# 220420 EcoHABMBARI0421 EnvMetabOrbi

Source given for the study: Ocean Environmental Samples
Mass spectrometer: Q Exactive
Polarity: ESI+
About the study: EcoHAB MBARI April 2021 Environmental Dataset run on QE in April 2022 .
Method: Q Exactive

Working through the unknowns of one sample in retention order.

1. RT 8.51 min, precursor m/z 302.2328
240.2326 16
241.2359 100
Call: Tentative composition C16H32NO4+. This scan alone may not settle the call. Much of the strong signal is not assigned to this ion.

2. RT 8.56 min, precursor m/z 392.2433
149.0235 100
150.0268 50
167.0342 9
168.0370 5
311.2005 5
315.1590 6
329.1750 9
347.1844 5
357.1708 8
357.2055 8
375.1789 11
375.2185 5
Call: Fragments: 329.1750 C20H25O4+, 167.0342 C8H7O4+, 149.0235 C8H5O3+. Tentative composition C22H34NO5+.

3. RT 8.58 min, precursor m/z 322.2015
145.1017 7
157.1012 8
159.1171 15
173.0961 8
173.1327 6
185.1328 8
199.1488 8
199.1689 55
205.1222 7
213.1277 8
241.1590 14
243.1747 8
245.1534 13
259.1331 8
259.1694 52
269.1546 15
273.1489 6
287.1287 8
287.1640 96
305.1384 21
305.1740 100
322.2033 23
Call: Losses from the precursor: NH3 to 305.1740, H2O + NH3 to 287.1640. Likely formula C18H24O4 ([M+NH4]+, ion C18H28NO4+).
Chance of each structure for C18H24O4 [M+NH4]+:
C=C1CCC(C2CC(=O)OC2=O)C(=O)CCC2C1CC2(C)C, p=0.11
CC(C)=C1C(=O)OC2CCC3C(=C(C)C)C(=O)OC3CCC12, p=0.04
none of these, p=0.85

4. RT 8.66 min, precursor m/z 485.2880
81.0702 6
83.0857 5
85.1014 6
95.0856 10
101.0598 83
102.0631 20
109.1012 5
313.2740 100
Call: Assigned ions: 313.2740 C19H37O3+, 101.0598 C5H9O2+, 95.0856 C7H11+, 81.0702 C6H9+. Likely the lipid LPG 16:0 (C22H45O9P, [M+H]+).

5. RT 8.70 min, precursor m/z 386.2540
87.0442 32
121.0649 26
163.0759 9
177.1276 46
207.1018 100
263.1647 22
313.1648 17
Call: Assigned ions: 207.1018 C12H15O3+, 177.1276 C12H17O+. [M+NH4]+ of C20H32O6, probably Cc1cc(CCC(=O)OCCOCCOCCO)cc(C(C)(C)C)c1O. Class: Benzene and substituted derivatives.
Chance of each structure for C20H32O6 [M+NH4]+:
Cc1cc(CCC(=O)OCCOCCOCCO)cc(C(C)(C)C)c1O, p=0.80
none of these, p=0.20

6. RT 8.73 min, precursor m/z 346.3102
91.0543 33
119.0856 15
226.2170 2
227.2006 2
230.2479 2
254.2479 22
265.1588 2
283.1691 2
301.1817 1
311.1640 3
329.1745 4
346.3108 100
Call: Peaks explained: 254.2479 C16H32NO+, 119.0856 C9H11+, 91.0543 C7H7+. [M]+ of C23H40NO; a weak lead is CC(=O)CCCCCCCCCCCC[N+](C)(C)Cc1ccccc1 or something close to it.
Chance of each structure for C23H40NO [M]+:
CC(=O)CCCCCCCCCCCC[N+](C)(C)Cc1ccccc1, p=0.61
none of these, p=0.39

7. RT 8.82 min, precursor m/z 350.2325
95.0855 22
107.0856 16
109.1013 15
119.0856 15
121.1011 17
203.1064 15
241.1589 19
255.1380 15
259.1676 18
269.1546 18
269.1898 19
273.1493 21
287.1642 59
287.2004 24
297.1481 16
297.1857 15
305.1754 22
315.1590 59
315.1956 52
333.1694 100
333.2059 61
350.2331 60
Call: Losses from the precursor: NH3 to 333.2059, H2O + NH3 to 315.1956, C2H7N to 305.1754. Fragment formulas: 333.2059 C20H29O4+, 315.1956 C20H27O3+, 287.2004 C19H27O2+, 287.1642 C18H23O3+. Likely formula C20H28O4 ([M+NH4]+, ion C20H32NO4+).

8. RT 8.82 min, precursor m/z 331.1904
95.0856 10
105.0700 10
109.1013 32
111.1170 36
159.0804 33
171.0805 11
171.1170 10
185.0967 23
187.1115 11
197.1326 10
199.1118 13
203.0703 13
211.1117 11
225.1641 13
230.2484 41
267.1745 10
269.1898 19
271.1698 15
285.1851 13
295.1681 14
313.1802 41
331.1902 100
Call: Losses from the precursor: H2O to 313.1802, CH2O2 to 285.1851, C2H4O2 to 271.1698, CH2O2 + H2O to 267.1745. The ion is C20H27O4+.

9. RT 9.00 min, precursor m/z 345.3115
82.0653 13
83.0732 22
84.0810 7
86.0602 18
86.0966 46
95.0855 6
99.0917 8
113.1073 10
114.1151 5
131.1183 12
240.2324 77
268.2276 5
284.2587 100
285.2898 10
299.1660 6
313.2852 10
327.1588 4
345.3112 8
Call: Losses from the precursor: CH4O to 313.2852. Assigned ions: 284.2587 C17H34NO2+, 240.2324 C15H30NO+, 86.0966 C5H12N+. Tentative composition C19H41N2O3+.

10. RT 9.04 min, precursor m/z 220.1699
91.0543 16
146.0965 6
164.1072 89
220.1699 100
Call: Losses from the precursor: C4H8 to 164.1072. Likely formula C14H21NO ([M+H]+, ion C14H22NO+).

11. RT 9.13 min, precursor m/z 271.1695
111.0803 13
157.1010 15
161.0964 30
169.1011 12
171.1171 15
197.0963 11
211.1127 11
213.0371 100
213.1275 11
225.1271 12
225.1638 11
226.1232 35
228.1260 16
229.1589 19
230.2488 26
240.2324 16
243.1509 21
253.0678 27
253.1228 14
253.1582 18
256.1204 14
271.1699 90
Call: Losses from the precursor: H2O to 253.1582, C2H2O to 229.1589, CH2O2 to 225.1638, C2H6O to 225.1271. The ion is C18H23O2+.

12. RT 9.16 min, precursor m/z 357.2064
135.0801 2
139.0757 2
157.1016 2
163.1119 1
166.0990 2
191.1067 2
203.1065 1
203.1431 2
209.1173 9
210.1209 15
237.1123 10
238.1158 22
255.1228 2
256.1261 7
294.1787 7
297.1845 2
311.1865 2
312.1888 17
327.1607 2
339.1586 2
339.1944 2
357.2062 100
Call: Assigned ions: 237.1123 C13H17O4+, 209.1173 C12H17O3+, 203.1431 C14H19O+, 139.0757 C8H11O2+. Tentative composition C22H29O4+.

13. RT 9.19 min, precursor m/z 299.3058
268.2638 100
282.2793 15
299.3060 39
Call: Losses from the precursor: NH3 to 282.2793, CH5N to 268.2638. Assigned ions: 282.2793 C18H36NO+, 268.2638 C17H34NO+. [M+H]+ of C18H38N2O; a weak lead is N-[3-(methylamino)propyl]tetradecanamide, CCCCCCCCCCCCCC(=O)NCCCNC or something close to it.
Chance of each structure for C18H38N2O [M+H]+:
N-[3-(methylamino)propyl]tetradecanamide, CCCCCCCCCCCCCC(=O)NCCCNC, p=0.66
none of these, p=0.34

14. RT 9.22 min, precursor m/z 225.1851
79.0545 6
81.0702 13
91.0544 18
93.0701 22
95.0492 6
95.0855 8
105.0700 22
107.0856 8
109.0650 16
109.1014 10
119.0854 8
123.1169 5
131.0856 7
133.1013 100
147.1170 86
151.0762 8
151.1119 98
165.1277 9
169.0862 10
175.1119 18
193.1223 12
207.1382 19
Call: Main product ions: 151.1119 C10H15O+, 147.1170 C11H15+, 105.0700 C8H9+, 93.0701 C7H9+. Likely formula C14H24O2 ([M+H]+, ion C14H25O2+).

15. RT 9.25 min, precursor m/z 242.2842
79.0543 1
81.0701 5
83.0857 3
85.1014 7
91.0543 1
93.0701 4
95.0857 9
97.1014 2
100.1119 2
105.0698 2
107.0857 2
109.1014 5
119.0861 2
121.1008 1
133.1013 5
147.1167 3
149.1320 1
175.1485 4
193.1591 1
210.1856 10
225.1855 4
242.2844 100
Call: Main product ions: 100.1119 C6H14N+, 85.1014 C6H13+, 83.0857 C6H11+. Tentative composition C16H36N+.

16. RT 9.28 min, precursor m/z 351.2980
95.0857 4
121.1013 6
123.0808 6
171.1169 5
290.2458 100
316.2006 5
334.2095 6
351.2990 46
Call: Likely N,N-dimethyl-3-(tetradecanoylamino)propan-1-amine oxide, CCCCCCCCCCCCCC(=O)NCCC[N+](C)(C)[O-] or a close isomer (C19H40N2O2, [M+Na]+). Class: Fatty Acyls. Another ion of the same compound would help confirm this.

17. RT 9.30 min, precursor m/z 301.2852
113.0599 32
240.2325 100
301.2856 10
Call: Fragment formulas: 240.2325 C15H30NO+, 113.0599 C6H9O2+. [M+H]+ of C17H36N2O2; a weak lead is lauramidopropyl dimethylamine oxide, CCCCCCCCCCCC(=O)NCCC[N+](C)(C)[O-] or something close to it.
Chance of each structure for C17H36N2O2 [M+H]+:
lauramidopropyl dimethylamine oxide, CCCCCCCCCCCC(=O)NCCC[N+](C)(C)[O-], p=0.27
none of these, p=0.73

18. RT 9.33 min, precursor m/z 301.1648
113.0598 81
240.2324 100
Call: Tentative composition C15H25O6+. Another ion of the same compound would help confirm this. Much of the strong signal is not assigned to this ion.

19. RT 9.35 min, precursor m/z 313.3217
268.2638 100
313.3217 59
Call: Losses from the precursor: C2H7N to 268.2638. Likely N-[3-(dimethylamino)propyl]tetradecanamide, CCCCCCCCCCCCCC(=O)NCCCN(C)C or a close isomer (C19H40N2O, [M+H]+). Class: Fatty Acyls.
Chance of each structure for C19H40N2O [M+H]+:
N-[3-(dimethylamino)propyl]tetradecanamide, CCCCCCCCCCCCCC(=O)NCCCN(C)C, p=0.79
none of these, p=0.21

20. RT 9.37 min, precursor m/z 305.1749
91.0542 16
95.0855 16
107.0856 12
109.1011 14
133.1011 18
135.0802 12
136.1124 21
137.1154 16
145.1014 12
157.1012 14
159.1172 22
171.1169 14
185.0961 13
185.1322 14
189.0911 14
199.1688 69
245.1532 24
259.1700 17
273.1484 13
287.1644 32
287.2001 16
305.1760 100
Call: Losses from the precursor: H2O to 287.1644, CH2O2 to 259.1700, C2H4O2 to 245.1532, C6H10O4 to 159.1172. Peaks explained: 287.1644 C18H23O3+, 245.1532 C16H21O2+, 159.1172 C12H15+, 133.1011 C10H13+. The ion is C18H25O4+.
Chance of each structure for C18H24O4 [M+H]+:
C=C1CCC(C2CC(=O)OC2=O)C(=O)CCC2C1CC2(C)C, p=0.20
CC1=CC(=O)C(C)(CCC(=O)O)C2C3CC4CC12CC4(C)O3, p=0.04
none of these, p=0.76

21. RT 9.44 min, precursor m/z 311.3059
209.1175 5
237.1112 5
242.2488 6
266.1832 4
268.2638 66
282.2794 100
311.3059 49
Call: Main product ions: 282.2794 C18H36NO+, 268.2638 C17H34NO+. Likely formula C19H38N2O ([M+H]+, ion C19H39N2O+).

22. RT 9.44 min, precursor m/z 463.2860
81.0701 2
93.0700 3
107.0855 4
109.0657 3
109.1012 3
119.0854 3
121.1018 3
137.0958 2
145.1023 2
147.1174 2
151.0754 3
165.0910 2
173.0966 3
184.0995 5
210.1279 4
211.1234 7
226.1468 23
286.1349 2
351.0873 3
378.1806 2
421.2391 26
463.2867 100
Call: Losses from the precursor: C3H6 to 421.2391. Fragments with one fitting formula: 151.0754 C9H11O2+, 119.0854 C9H11+, 109.1012 C8H13+, 107.0855 C8H11+, 93.0700 C7H9+. No confident formula. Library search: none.
